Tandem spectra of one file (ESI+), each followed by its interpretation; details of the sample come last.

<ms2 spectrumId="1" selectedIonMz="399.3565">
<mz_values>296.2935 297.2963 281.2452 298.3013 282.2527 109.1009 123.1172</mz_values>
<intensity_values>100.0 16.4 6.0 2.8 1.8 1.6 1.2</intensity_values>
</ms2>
[M+H]+ of C23H46N2O3; probably pendecamaine, CCCCCCCCCCCCCCCC(=O)NCCC[N+](C)(C)CC(=O)[O-] or a near isomer. Likely class: Carboxylic acids and derivatives. Elutes at 7.7 min.
Possible structures for C23H46N2O3 [M+H]+ (probability): pendecamaine, CCCCCCCCCCCCCCCC(=O)NCCC[N+](C)(C)CC(=O)[O-] 0.80; something else 0.20
Annotated peaks: 281.2452 = C18H33O2+ (C5H14N2O lost); 296.2935 = C19H38NO+ (C4H9NO2 lost)

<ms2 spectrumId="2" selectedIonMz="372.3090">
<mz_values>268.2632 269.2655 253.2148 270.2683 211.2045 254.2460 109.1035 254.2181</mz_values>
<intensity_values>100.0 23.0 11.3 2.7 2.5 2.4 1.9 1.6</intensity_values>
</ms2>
Best ion formula, uncertain: C21H42NO4+. Elutes at 6.9 min.
Annotated peaks: 253.2148 = C16H29O2+ (C5H13NO2 lost); 268.2632 = C17H34NO+ (C4H8O3 lost)

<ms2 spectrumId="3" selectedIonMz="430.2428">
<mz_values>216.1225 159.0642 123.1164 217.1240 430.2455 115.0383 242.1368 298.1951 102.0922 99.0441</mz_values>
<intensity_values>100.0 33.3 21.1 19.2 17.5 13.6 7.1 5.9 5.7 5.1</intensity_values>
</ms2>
Likely COC(=O)CCC(=O)OCCN1C(C)(C)CC(OC(=O)CCC(=O)OC)CC1(C)C (C21H35NO8, [M+H]+). Likely class: Carboxylic acids and derivatives. Elutes at 4.1 min.
Possible structures for C21H35NO8 [M+H]+ (probability): COC(=O)CCC(=O)OCCN1C(C)(C)CC(OC(=O)CCC(=O)OC)CC1(C)C 0.78; something else 0.22
Annotated peaks: 99.0441 = C5H7O2+; 102.0922 = C5H12NO+; 115.0383 = C5H7O3+; 123.1164 = C9H15+; 159.0642 = C7H11O4+; 216.1225 = C10H18NO4+; 242.1368 = C12H20NO4+ (C9H16O4 lost); 430.2455 = C21H36NO8+ precursor

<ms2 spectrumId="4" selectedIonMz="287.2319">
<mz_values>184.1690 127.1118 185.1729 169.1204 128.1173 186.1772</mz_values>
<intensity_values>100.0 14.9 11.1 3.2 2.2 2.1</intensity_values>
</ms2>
Likely carboxymethyl-dimethyl-[3-(octanoylamino)propyl]azanium, CCCCCCCC(=O)NCCC[N+](C)(C)CC(=O)[O-] (C15H30N2O3, [M+H]+). Elutes at 4.4 min.
Possible structures for C15H30N2O3 [M+H]+ (probability): carboxymethyl-dimethyl-[3-(octanoylamino)propyl]azanium, CCCCCCCC(=O)NCCC[N+](C)(C)CC(=O)[O-] 0.82; something else 0.18
Annotated peaks: 127.1118 = C8H15O+ (C7H16N2O2 lost); 184.1690 = C11H22NO+ (C4H9NO2 lost)

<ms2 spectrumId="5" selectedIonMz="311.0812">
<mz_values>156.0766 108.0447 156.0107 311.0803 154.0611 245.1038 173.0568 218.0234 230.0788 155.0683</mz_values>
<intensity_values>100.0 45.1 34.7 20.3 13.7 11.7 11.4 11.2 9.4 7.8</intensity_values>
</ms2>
Likely Sulfadimethoxine, COc1cc(NS(=O)(=O)c2ccc(N)cc2)nc(OC)n1 (C12H14N4O4S, [M+H]+). Likely class: Benzene and substituted derivatives. Elutes at 4.7 min.
Possible structures for C12H14N4O4S [M+H]+ (probability): Sulfadimethoxine, COc1cc(NS(=O)(=O)c2ccc(N)cc2)nc(OC)n1 0.78; sulphamoprine, COc1cc(OC)nc(NS(=O)(=O)c2ccc(N)cc2)n1 0.09; Sulfadoxine, COc1ncnc(NS(=O)(=O)c2ccc(N)cc2)c1OC 0.05; something else 0.08
Annotated peaks: 108.0447 = C6H6NO+; 154.0611 = C6H8N3O2+ (C6H7NO2S lost); 156.0107 = C6H6NO2S+ (C6H9N3O2 lost); 156.0766 = C6H10N3O2+ (C6H5NO2S lost); 173.0568 = C6H9N2O4+ (C6H6N2S lost); 218.0234 = C6H8N3O4S+ (C6H7N lost); 245.1038 = C12H13N4O2+ (H2O2S lost); 311.0803 = C12H15N4O4S+ precursor

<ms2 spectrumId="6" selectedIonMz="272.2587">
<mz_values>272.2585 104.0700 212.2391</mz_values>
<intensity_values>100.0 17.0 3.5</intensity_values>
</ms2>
Ion formula C16H34NO2+; adduct and structure open. Elutes at 6.5 min.
Possible structures for C16H33NO2 [M+H]+ (probability): 2-(Dodecyldimethylammonio)acetate, CCCCCCCCCCCC[N+](C)(C)CC(=O)[O-] 0.30; something else 0.70
Annotated peaks: 104.0700 = C4H10NO2+ (C12H24 lost); 212.2391 = C14H30N+ (C2H4O2 lost); 272.2585 = C16H34NO2+ precursor

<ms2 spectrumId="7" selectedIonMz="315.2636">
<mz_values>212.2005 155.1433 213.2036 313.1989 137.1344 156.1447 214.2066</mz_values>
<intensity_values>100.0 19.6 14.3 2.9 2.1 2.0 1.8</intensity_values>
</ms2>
[M+H]+ of C17H34N2O3; best candidate, uncertain: 2-[3-(decanoylamino)propyl-dimethylazaniumyl]acetate, CCCCCCCCCC(=O)NCCC[N+](C)(C)CC(=O)[O-]. Elutes at 5.4 min.
Possible structures for C17H34N2O3 [M+H]+ (probability): 2-[3-(decanoylamino)propyl-dimethylazaniumyl]acetate, CCCCCCCCCC(=O)NCCC[N+](C)(C)CC(=O)[O-] 0.54; something else 0.46
Annotated peaks: 155.1433 = C10H19O+ (C7H16N2O2 lost); 212.2005 = C13H26NO+ (C4H9NO2 lost)

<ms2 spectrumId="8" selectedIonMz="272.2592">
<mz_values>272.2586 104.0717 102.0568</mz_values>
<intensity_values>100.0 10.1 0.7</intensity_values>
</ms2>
Ion formula C16H34NO2+; adduct and structure open. Elutes at 6.5 min.
Possible structures for C16H33NO2 [M+H]+ (probability): 2-(Dodecyldimethylammonio)acetate, CCCCCCCCCCCC[N+](C)(C)CC(=O)[O-] 0.30; something else 0.70
Annotated peaks: 102.0568 = C4H8NO2+ (C12H26 lost); 104.0717 = C4H10NO2+ (C12H24 lost); 272.2586 = C16H34NO2+ precursor

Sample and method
Study organism: Homo sapiens
Mass spectrometer: maXis
Preparation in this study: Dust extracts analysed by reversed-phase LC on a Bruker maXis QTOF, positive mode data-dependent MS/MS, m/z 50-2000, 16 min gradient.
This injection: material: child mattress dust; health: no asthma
Data set: Mattress Dust
